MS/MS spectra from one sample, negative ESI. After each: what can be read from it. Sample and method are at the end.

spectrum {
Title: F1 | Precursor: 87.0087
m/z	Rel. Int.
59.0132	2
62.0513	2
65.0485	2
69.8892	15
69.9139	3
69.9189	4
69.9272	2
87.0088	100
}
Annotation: Tentative composition C3H3O3-.

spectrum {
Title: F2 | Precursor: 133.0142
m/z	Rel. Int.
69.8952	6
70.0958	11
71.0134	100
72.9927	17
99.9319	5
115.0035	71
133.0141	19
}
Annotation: Tentative composition C4H5O5-. The call may need more than this one scan. Confidence 0.77.
Fragment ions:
  71.0134 = C3H3O2-
  72.9927 = C2HO3-
  115.0035 = C4H3O4-
  133.0141 = precursor

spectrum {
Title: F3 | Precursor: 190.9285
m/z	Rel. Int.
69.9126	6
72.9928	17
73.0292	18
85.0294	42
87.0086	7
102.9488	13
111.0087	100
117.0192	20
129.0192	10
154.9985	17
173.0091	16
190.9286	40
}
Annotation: No confident match or formula.

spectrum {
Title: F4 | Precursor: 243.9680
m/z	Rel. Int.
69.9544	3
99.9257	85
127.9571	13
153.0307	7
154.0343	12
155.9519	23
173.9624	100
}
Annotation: Likely inorganic or metal-containing ion. Confidence 0.80.

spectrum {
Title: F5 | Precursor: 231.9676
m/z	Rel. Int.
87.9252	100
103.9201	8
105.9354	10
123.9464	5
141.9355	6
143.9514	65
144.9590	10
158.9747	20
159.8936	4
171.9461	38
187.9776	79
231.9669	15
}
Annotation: Likely inorganic or metal-containing ion. Confidence 0.80.

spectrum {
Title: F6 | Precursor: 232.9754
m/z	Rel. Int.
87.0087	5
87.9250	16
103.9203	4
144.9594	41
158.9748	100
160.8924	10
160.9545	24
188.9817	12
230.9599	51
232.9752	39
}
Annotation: Likely inorganic or metal-containing ion. Confidence 0.80.

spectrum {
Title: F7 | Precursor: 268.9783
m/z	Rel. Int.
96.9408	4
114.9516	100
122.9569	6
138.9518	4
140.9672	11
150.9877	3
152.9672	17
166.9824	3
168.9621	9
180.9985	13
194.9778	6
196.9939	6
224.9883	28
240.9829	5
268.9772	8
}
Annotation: Likely inorganic or metal-containing ion. Confidence 0.80.

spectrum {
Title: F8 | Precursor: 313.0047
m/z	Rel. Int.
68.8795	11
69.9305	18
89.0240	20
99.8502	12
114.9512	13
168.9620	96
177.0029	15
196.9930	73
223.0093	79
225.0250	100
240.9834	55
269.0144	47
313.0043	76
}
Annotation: Neutral losses: CO2 to 269.0144.

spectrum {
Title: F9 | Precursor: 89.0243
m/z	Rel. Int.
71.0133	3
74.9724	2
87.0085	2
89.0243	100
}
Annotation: C3H5O3-; most likely C3H6O3 as [M-H]-. No structure assigned.

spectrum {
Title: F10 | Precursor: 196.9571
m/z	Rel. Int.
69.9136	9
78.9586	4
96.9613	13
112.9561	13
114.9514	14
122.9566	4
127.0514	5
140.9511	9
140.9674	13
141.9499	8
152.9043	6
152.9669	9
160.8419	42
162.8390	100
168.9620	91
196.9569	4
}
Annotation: Likely inorganic or metal-containing ion. Confidence 0.80.

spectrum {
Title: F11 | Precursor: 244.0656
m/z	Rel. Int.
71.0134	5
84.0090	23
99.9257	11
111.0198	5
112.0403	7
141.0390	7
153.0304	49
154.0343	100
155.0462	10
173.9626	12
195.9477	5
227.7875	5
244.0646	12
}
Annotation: Unknown.

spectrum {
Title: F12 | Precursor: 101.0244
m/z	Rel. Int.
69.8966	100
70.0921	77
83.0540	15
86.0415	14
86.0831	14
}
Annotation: The ion is C4H5O3-.

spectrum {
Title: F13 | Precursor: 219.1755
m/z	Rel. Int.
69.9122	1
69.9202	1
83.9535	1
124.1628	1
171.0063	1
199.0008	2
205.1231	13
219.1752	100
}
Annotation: Tentative composition C15H23O-.

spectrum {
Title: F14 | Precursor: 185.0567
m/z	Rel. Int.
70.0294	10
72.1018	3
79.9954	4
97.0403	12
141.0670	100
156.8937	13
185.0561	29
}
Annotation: Neutral losses: CO2 to 141.0670. Candidate ion formulas, none certain: C7H9N2O4- 0.90. The first would be C7H10N2O4 as [M-H]-. Under C7H9N2O4-: main product ions: 141.0670 C6H9N2O2-, 97.0403 C4H5N2O-, 70.0294 C3H4NO-.

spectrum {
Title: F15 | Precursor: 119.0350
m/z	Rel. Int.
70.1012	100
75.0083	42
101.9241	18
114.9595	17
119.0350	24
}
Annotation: C4H7O4-; most likely C4H8O4 as [M-H]-. No structure assigned.

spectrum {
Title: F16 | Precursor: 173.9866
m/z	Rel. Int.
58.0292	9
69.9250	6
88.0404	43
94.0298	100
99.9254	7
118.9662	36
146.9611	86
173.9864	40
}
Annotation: C5H4NO4S-; most likely C5H5NO4S as [M-H]-. No structure assigned. Much of the strong signal is not assigned to this ion.
